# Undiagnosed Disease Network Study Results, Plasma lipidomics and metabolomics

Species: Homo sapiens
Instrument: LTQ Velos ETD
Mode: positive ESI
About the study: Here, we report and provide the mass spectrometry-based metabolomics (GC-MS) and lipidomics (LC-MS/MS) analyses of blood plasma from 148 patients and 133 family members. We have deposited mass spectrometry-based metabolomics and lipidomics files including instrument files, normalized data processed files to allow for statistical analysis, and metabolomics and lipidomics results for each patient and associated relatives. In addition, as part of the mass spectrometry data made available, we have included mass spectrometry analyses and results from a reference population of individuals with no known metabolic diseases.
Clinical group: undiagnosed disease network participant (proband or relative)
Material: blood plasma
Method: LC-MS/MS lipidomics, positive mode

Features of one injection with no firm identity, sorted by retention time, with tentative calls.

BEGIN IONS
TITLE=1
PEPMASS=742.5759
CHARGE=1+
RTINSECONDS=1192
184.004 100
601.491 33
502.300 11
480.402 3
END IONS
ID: Ion formula probably C42H81NO7P+. This scan alone may not settle the call.

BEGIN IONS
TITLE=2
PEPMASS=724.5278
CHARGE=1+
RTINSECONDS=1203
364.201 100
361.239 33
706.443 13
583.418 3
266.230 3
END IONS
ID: Ion formula probably C41H75NO7P+. This scan alone may not settle the call.
Peaks:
361.239: C22H33O4+

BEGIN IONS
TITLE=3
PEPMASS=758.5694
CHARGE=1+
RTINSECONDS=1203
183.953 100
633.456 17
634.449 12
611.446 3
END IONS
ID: Ion formula probably C42H81NO8P+. This scan alone may not settle the call. Much of the strong signal is not assigned to this ion.

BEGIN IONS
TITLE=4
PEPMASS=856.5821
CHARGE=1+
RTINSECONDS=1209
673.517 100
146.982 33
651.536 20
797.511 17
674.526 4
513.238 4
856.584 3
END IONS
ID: Tentatively the lipid PC 40:6 (C48H84NO8P, [M+Na]+).
Peaks:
146.982: C2H5NaO4P+
651.536: C43H71O4+
797.511: C45H75NaO8P+
856.584: precursor

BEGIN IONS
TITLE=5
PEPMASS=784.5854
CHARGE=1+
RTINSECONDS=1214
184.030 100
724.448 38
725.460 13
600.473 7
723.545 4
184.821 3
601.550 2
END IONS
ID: Ion formula probably C44H83NO8P+. This scan alone may not settle the call.

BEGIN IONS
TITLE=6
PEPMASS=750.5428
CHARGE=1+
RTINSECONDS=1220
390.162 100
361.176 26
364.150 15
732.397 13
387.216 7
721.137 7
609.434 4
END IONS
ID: Ion formula probably C43H77NO7P+.

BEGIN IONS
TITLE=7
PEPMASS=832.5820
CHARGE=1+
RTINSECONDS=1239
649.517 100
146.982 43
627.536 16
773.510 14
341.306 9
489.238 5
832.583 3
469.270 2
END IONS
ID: Tentatively the lipid PC 38:4 (C46H84NO8P, [M+Na]+).
Peaks:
146.982: C2H5NaO4P+
341.306: C21H41O3+
489.238: C25H39NaO6P+
627.536: C41H71O4+
773.510: C43H75NaO8P+
832.583: precursor

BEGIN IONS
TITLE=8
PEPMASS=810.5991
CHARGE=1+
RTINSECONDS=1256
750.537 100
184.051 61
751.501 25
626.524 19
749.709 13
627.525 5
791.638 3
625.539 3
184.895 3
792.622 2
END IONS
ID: Ion formula probably C46H85NO8P+. This scan alone may not settle the call.
